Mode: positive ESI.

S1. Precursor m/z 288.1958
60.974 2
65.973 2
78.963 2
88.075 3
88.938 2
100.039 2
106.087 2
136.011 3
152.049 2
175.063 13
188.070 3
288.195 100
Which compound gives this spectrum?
Tentative composition C18H26NO2+. Retention 7.2 min.
Assigned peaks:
288.195 precursor
188.070 C11H10NO2+ (C7H16 lost)
175.063 C10H9NO2+•
152.049 C11H6N+ (C7H20O2 lost)
106.087 C4H12NO2+ (C14H14 lost)
100.039 C4H6NO2+ (C14H20 lost)
88.075 C4H10NO+

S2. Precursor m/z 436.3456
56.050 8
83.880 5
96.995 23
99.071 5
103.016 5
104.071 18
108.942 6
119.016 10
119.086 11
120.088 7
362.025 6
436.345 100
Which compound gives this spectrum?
Small ions: 119.086 C9H11+, 104.071 C4H10NO2+, 56.050 C3H6N+. Tentative formulas, best first: C23H50NO4S+ 0.18. Retention 7.5 min.

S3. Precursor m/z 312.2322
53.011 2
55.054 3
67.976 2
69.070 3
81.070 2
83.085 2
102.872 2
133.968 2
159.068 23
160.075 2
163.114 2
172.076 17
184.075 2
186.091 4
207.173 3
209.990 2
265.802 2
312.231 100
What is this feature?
C21H30NO+; most likely C21H29NO as [M+H]+. No structure assigned. Likely class: Quinolines and derivatives. Retention 7.3 min.
Assigned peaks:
312.231 precursor
186.091 C12H12NO+ (C9H18 lost)
184.075 C12H10NO+ (C9H20 lost)
172.076 C11H10NO+ (C10H20 lost)
160.075 C10H10NO+ (C11H20 lost)
159.068 C10H9NO+•
83.085 C6H11+
81.070 C6H9+
69.070 C5H9+
55.054 C4H7+
Structure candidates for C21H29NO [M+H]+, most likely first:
0.08 2-(3'-(2'-hexylcyclopropyl)propyl)-4-hydroxyquinoline, CCCCCCC1CC1CCCc1cc(=O)c2ccccc2[nH]1
0.07 CCCCCCCCCC=CCc1cc(=O)c2ccccc2[nH]1 (in silico)
0.85 not listed

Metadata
Sample origin: Pseudomonas aeruginosa
Mass spectrometer: Q Exactive
Material: culture
Health: cystic fibrosis clinical isolate
Strain: isolate VVP8
Medium: Lysogeny Broth (LB)
Extract: ethyl acetate then methanol
Title: P aeruginosa specialized metabolome
